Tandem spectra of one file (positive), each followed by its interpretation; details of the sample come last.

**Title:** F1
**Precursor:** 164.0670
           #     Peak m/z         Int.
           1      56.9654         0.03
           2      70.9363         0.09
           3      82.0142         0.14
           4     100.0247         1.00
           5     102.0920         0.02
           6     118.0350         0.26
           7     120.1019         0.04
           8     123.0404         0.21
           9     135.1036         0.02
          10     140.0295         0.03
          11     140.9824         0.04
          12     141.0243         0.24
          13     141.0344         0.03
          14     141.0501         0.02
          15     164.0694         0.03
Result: Reads as magnesium adduct ion (MgC6H10N3O+). Confidence 0.56. Retention 300 s.

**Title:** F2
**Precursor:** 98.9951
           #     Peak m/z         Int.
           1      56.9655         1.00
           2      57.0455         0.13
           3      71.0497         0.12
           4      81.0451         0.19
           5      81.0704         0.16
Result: Likely inorganic or metal-containing ion. This scan alone may not settle the call. Confidence 0.78. Retention 301 s.

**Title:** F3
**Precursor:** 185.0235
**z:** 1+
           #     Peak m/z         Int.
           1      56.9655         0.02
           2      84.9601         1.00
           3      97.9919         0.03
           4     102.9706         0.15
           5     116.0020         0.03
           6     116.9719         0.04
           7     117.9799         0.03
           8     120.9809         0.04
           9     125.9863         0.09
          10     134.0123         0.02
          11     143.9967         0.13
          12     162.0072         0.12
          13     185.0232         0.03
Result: Reads as calcium adduct ion (CaC5H9N2O3+). Confidence 0.93. Retention 301 s.

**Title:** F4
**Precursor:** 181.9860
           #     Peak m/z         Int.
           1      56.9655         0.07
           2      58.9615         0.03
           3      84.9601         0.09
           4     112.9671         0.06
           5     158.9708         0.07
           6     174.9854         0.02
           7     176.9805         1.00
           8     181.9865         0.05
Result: Likely inorganic or metal-containing ion. Confidence 0.80. Retention 301 s.

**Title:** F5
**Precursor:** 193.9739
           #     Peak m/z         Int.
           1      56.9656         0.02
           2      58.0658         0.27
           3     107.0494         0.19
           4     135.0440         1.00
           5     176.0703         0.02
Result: Formula: undetermined. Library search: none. Retention 302 s.

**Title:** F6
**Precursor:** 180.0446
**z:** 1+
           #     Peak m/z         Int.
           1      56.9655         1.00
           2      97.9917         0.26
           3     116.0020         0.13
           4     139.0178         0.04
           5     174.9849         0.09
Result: Reads as calcium adduct ion (CaC6H10N3O+). Confidence 0.59. Retention 303 s.

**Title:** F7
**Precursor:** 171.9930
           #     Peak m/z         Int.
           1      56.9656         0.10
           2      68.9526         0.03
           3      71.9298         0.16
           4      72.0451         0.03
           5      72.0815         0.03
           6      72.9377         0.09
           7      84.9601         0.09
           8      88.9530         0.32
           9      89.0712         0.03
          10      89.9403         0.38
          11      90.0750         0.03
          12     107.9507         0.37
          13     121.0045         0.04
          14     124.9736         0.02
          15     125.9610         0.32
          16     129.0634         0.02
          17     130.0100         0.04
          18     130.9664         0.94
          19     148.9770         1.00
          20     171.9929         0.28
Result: Likely inorganic or metal-containing ion. Confidence 0.80. Retention 304 s.

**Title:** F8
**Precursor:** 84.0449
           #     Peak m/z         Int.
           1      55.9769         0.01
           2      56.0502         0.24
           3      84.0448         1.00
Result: Ion C4H6NO+, likely [M+H]+ of C4H5NO; structure open. This scan alone may not settle the call. Confidence 0.75. Retention 305 s.
Peaks:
- m/z 84.0448 precursor
- m/z 56.0502 C3H6N+ loss of CO

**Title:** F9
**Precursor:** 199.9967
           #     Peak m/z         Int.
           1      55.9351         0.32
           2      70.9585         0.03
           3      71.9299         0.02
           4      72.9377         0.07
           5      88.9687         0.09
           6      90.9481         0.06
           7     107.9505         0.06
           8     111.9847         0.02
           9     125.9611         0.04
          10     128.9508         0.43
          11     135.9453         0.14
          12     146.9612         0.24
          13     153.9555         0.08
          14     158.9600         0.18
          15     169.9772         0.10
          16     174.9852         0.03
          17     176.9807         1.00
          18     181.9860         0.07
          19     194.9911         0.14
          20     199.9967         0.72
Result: Likely inorganic or metal-containing ion. Confidence 0.80. Retention 306 s.

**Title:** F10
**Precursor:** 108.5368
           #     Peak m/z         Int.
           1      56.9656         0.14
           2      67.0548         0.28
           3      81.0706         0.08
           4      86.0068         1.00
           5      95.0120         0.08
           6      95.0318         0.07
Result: Formula: undetermined. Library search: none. Retention 309 s.

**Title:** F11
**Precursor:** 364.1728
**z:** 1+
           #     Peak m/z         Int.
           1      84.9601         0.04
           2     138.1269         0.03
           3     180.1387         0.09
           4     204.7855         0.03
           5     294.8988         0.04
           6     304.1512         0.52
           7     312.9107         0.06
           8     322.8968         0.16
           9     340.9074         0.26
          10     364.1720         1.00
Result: Ion formula probably C17H27NNaO6+. Confidence 0.68. Retention 309 s.
Peaks:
- m/z 364.1720 precursor
- m/z 304.1512 C15H23NNaO4+ loss of C2H4O2
- m/z 180.1387 C11H18NO+ loss of C6H9NaO5

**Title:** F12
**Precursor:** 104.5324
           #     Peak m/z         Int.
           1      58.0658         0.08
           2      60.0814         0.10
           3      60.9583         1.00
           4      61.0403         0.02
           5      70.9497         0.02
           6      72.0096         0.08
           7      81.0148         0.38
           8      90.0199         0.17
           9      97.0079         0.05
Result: Formula: undetermined. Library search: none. Retention 310 s.

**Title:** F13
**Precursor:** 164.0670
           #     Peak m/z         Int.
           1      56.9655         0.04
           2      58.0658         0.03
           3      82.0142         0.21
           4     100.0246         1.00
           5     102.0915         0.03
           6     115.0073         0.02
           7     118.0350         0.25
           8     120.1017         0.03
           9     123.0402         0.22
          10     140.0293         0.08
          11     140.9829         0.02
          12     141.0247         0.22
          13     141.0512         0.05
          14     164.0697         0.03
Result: Reads as magnesium adduct ion (MgC6H10N3O+). Confidence 0.56. Retention 312 s.

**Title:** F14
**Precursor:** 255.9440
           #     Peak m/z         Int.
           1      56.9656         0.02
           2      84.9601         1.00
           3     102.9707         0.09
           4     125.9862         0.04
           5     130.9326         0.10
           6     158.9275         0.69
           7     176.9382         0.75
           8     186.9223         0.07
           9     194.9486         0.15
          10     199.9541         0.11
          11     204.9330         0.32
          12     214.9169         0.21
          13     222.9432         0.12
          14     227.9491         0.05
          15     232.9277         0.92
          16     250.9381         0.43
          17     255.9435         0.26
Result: Likely inorganic or metal-containing ion. Confidence 0.80. Retention 312 s.

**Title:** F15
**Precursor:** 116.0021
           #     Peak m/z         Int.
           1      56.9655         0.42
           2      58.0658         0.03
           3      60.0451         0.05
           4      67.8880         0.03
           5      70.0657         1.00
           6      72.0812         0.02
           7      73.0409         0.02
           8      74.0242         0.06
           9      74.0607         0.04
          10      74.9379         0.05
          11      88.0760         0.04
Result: Formula: undetermined. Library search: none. Retention 313 s.

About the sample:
Mass spectrometer: Q Exactive Plus
Preparation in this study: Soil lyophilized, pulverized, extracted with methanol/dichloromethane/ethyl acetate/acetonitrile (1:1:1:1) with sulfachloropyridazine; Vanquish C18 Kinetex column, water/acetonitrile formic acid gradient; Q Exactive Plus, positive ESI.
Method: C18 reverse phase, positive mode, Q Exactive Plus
State: PA
Material: backyard soil
Extract: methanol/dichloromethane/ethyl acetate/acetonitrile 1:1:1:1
Setting: city: Etters
Dataset: Universtiy of Oklahoma USA soils 2019
Accession: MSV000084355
